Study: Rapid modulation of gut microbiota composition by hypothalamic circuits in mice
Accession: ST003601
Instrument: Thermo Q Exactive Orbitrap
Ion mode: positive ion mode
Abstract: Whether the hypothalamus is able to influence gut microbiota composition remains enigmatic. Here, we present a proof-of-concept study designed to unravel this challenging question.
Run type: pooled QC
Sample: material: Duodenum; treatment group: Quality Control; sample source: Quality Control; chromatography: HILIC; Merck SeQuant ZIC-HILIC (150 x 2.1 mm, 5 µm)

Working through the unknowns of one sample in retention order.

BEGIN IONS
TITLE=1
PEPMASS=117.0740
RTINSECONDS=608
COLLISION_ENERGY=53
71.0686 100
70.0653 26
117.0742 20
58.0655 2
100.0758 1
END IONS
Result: Ion formula C5H10NO2+; adduct and structure open. What was isolated is the M+1 isotope of that ion.

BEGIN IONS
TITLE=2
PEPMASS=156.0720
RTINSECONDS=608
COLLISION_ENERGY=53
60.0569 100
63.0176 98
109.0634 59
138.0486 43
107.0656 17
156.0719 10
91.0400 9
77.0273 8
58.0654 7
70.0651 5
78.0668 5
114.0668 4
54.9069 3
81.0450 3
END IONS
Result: Unassigned.

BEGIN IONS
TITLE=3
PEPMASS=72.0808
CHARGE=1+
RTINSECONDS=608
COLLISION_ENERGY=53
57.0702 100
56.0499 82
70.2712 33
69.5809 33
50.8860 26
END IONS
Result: Ion formula C4H10N+; adduct and structure open.
